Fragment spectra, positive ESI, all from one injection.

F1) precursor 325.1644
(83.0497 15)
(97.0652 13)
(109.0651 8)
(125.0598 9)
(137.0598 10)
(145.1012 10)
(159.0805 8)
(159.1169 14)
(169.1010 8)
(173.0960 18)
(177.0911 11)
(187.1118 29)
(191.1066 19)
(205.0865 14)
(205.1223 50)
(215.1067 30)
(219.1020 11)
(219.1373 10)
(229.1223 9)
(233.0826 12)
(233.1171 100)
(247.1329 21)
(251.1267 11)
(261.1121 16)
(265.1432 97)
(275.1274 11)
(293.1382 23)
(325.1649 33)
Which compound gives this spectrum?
C17H25O6+; most likely C17H24O6 as [M+H]+. No structure assigned. Retention time: 471 s.
Fragment ions: 325.1649 = precursor | 261.1121 = C15H17O4+ loss of C2H8O2 | 247.1329 = C15H19O3+ loss of C2H6O3 | 233.1171 = C14H17O3+ loss of C3H8O3 | 229.1223 = C15H17O2+ loss of C2H8O4 | 219.1020 = C13H15O3+ | 215.1067 = C14H15O2+ | 205.1223 = C13H17O2+ | 205.0865 = C12H13O3+ | 191.1066 = C12H15O2+ | 187.1118 = C13H15O+ | 177.0911 = C11H13O2+ | 173.0960 = C12H13O+ | 169.1010 = C13H13+ | 159.1169 = C12H15+ | 159.0805 = C11H11O+ | 145.1012 = C11H13+ | 137.0598 = C8H9O2+ | 125.0598 = C7H9O2+ | 109.0651 = C7H9O+ | 97.0652 = C6H9O+ | 83.0497 = C5H7O+

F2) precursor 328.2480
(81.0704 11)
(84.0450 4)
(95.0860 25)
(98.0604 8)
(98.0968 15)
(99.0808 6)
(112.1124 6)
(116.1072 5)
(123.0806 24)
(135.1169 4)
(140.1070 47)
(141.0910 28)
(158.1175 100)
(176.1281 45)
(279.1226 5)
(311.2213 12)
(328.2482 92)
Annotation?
[M+H]+ of C18H33NO4; a weak lead is CC(C)CC1NC(=O)CCCCCCCC(C)OC(=O)CC1O or something close to it. Retention time: 473 s.
Fragment ions: 328.2482 = precursor | 176.1281 = C8H18NO3+ | 158.1175 = C8H16NO2+ | 141.0910 = C8H13O2+ | 140.1070 = C8H14NO+ | 135.1169 = C10H15+ | 123.0806 = C8H11O+ | 116.1072 = C6H14NO+ | 112.1124 = C7H14N+ | 99.0808 = C6H11O+ | 98.0968 = C6H12N+ | 98.0604 = C5H8NO+ | 95.0860 = C7H11+ | 84.0450 = C4H6NO+ | 81.0704 = C6H9+

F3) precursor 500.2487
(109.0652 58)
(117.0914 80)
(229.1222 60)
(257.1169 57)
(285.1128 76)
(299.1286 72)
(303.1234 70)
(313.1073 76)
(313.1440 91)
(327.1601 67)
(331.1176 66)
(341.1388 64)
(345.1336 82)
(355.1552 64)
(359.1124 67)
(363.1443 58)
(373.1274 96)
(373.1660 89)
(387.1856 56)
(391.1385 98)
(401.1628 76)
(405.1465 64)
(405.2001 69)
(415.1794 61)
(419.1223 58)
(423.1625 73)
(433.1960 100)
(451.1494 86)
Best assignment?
Tentative composition C24H38NO10+. The call may need more than this one scan. Much of the strong signal is not assigned to this ion. Retention time: 473 s.

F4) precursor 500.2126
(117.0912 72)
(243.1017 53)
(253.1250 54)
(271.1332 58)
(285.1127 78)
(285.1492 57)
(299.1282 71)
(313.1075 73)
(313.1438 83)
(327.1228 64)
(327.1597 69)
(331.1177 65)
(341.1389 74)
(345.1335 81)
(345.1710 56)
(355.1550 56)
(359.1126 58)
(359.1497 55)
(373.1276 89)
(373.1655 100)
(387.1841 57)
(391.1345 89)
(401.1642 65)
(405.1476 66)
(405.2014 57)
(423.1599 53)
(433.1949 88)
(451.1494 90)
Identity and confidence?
Tentative composition C23H34NO11+. This ion alone may not settle the call. Retention time: 474 s.

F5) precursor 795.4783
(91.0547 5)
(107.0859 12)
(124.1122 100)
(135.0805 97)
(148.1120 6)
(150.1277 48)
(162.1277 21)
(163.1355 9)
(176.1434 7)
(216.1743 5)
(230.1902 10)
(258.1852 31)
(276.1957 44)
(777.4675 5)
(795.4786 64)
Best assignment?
Fragments with one fitting formula: 150.1277 C10H16N+, 135.0805 C9H11O+, 124.1122 C8H14N+, 107.0859 C8H11+. No confident formula. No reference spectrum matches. Retention time: 474 s.

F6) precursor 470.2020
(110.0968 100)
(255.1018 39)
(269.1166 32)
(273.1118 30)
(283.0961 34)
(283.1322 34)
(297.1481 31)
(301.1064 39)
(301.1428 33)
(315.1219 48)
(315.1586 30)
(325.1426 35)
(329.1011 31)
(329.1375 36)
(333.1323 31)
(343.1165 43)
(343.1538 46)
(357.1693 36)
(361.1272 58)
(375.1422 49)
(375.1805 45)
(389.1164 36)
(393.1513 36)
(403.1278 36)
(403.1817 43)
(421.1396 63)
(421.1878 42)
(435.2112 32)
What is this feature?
Composition C22H32NO10+; not identified further. Retention time: 474 s.

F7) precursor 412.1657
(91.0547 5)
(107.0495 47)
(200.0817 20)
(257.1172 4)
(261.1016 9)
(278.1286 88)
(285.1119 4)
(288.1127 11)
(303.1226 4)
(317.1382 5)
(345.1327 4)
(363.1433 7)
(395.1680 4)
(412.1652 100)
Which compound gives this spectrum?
[M+H]+ of C25H21N3O3: Coelenteramide, O=C(Cc1ccc(O)cc1)Nc1ncc(-c2ccc(O)cc2)nc1Cc1ccccc1. Retention time: 475 s.

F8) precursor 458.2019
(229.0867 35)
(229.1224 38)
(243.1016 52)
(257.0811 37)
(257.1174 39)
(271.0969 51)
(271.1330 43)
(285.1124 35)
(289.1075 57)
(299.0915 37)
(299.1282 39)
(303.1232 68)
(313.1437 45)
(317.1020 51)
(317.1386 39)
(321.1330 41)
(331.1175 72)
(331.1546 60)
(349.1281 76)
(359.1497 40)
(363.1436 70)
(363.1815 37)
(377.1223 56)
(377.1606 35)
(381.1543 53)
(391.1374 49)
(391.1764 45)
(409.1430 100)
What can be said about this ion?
C21H32NO10+; most likely C21H28O10 as [M+NH4]+. No structure assigned. Retention time: 475 s.

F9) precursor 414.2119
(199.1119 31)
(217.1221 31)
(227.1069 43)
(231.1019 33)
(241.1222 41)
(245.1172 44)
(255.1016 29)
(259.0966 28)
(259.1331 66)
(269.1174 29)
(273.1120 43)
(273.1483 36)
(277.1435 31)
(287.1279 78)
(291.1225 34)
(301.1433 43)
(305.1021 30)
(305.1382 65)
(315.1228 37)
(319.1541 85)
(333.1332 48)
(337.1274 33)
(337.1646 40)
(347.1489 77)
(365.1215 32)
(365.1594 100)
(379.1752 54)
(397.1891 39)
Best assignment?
C20H32NO8+; most likely C20H28O8 as [M+NH4]+. No structure assigned. Retention time: 476 s.

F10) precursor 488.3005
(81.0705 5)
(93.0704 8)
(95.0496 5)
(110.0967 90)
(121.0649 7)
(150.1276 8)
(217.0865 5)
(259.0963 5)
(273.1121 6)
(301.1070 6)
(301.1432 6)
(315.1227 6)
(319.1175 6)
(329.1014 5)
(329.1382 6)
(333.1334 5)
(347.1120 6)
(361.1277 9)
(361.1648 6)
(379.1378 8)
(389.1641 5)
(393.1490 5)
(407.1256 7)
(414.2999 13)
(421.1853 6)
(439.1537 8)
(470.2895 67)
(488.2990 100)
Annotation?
Fragments with one fitting formula: 121.0649 C8H9O+, 110.0967 C7H12N+, 95.0496 C6H7O+, 93.0704 C7H9+, 81.0705 C6H9+. No confident formula. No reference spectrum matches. Retention time: 477 s.

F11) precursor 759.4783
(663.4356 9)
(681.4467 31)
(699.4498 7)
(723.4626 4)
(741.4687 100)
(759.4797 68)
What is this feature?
Ranked ion formulas (unconfirmed): C42H67N2O10+ (77% of fragment height). The first would be C42H66N2O10 as [M+H]+. Under C42H67N2O10+: fragment formulas: 741.4687 C42H65N2O9+, 699.4498 C41H63O9+. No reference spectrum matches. Retention time: 477 s.

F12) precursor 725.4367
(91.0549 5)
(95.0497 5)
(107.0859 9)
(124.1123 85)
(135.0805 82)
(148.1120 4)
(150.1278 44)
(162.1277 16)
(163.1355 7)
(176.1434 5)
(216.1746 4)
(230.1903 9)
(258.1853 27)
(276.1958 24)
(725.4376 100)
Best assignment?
Fragments with one fitting formula: 162.1277 C11H16N+, 150.1278 C10H16N+, 135.0805 C9H11O+, 124.1123 C8H14N+, 107.0859 C8H11+, 95.0497 C6H7O+, 91.0549 C7H7+. No confident formula. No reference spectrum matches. Retention time: 478 s.

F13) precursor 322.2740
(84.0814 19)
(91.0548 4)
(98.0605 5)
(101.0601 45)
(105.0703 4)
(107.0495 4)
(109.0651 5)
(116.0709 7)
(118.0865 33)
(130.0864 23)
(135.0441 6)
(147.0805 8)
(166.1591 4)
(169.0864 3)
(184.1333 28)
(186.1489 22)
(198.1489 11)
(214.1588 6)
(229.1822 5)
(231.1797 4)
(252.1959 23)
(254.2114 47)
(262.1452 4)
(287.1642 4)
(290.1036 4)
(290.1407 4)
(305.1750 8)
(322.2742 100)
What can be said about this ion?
C20H36NO2+; most likely C20H35NO2 as [M+H]+. No structure assigned. Retention time: 479 s.
Fragment ions: 322.2742 = precursor | 254.2114 = C15H28NO2+ loss of C5H8 | 252.1959 = C15H26NO2+ loss of C5H10 | 198.1489 = C11H20NO2+ | 186.1489 = C10H20NO2+ | 184.1333 = C10H18NO2+ | 166.1591 = C11H20N+ | 147.0805 = C10H11O+ | 135.0441 = C8H7O2+ | 130.0864 = C6H12NO2+ | 118.0865 = C5H12NO2+ | 116.0709 = C5H10NO2+ | 109.0651 = C7H9O+ | 107.0495 = C7H7O+ | 105.0703 = C8H9+ | 101.0601 = C5H9O2+ | 98.0605 = C5H8NO+ | 91.0548 = C7H7+ | 84.0814 = C5H10N+

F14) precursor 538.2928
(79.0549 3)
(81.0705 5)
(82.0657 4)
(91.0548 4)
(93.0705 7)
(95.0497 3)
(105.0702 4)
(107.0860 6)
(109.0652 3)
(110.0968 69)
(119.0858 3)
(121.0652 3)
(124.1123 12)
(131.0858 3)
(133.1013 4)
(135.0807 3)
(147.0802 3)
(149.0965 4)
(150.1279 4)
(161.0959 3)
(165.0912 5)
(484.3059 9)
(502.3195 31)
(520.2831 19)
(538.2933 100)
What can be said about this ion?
Mass differences fit H2O to 520.2831. Fragments with one fitting formula: 150.1279 C10H16N+, 149.0965 C10H13O+, 133.1013 C10H13+, 124.1123 C8H14N+, 110.0968 C7H12N+, 109.0652 C7H9O+, 107.0860 C8H11+, 105.0702 C8H9+, 93.0705 C7H9+, 91.0548 C7H7+, 82.0657 C5H8N+, 81.0705 C6H9+. No confident formula. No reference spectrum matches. Retention time: 485 s.

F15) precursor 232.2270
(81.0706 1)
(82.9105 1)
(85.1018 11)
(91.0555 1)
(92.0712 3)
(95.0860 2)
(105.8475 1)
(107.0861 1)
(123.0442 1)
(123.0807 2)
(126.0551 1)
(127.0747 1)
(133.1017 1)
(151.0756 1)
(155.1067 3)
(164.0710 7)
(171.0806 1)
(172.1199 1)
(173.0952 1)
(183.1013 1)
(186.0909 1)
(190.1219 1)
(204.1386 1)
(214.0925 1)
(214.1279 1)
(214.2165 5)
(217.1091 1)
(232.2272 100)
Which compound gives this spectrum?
Tentative composition C13H30NO2+. A better scan would help confirm this. Retention time: 486 s.
Fragment ions: 232.2272 = precursor | 214.2165 = C13H28NO+ loss of H2O | 107.0861 = C8H11+ | 95.0860 = C7H11+ | 92.0712 = C3H10NO2+ | 85.1018 = C6H13+ | 81.0706 = C6H9+

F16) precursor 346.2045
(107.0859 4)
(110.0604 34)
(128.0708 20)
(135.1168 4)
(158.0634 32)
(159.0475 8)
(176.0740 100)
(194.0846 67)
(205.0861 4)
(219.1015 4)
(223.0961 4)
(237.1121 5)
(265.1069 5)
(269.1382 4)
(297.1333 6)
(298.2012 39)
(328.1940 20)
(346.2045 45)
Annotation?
Tentative composition C17H32NO4S+. Retention time: 487 s.
Fragment ions: 346.2045 = precursor | 298.2012 = C16H28NO4+ loss of CH4S | 194.0846 = C7H16NO3S+ | 176.0740 = C7H14NO2S+ | 159.0475 = C7H11O2S+ | 158.0634 = C7H12NOS+ | 135.1168 = C10H15+ | 128.0708 = C6H10NO2+ | 110.0604 = C6H8NO+ | 107.0859 = C8H11+

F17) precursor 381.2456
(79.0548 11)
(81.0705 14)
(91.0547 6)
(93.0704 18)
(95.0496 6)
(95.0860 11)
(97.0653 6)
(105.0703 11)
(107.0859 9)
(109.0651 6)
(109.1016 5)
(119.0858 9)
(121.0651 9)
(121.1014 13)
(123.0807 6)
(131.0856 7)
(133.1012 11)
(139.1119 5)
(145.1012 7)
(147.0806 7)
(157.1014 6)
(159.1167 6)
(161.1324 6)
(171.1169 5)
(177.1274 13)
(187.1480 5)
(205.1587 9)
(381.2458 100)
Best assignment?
Fragments with one fitting formula: 171.1169 C13H15+, 157.1014 C12H13+, 147.0806 C10H11O+, 145.1012 C11H13+, 139.1119 C9H15O+, 133.1012 C10H13+, 131.0856 C10H11+, 123.0807 C8H11O+, 121.1014 C9H13+, 121.0651 C8H9O+, 119.0858 C9H11+, 109.1016 C8H13+, 109.0651 C7H9O+, 107.0859 C8H11+, 105.0703 C8H9+, 97.0653 C6H9O+, 95.0860 C7H11+, 95.0496 C6H7O+, 93.0704 C7H9+, 91.0547 C7H7+, 81.0705 C6H9+, 79.0548 C6H7+. Often a marker: 91.0547 (benzyl or tropylium); isomers are possible. No confident formula. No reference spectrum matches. Retention time: 491 s.

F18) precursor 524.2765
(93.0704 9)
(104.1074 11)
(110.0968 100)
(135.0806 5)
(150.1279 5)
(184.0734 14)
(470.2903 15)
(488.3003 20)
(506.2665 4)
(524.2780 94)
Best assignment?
Fragments with one fitting formula: 150.1279 C10H16N+, 135.0806 C9H11O+, 110.0968 C7H12N+, 104.1074 C5H14NO+, 93.0704 C7H9+. No confident formula. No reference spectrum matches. Retention time: 492 s.

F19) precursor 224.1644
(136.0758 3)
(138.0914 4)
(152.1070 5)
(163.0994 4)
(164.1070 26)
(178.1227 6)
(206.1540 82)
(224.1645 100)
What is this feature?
C13H22NO2+; most likely C13H21NO2 as [M+H]+. No structure assigned. Retention time: 492 s.
Fragment ions: 224.1645 = precursor | 206.1540 = C13H20NO+ loss of H2O | 178.1227 = C11H16NO+ loss of C2H6O | 164.1070 = C10H14NO+ loss of C3H8O | 152.1070 = C9H14NO+ loss of C4H8O | 138.0914 = C8H12NO+ loss of C5H10O | 136.0758 = C8H10NO+ loss of C5H12O

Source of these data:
Source given for the study: environmental samples
MS platform: Q Exactive
Study design: Dissolved organic matter from seawater collected during a student cruise in the California Current Ecosystem was extracted on PPL cartridges and profiled by LC-MS.
Setting: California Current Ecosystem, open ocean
Extract: solid-phase extraction, PPL cartridge
Material: seawater dissolved organic matter
Study: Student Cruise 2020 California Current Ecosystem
Keywords: DOM, Ocean, CCE
Repository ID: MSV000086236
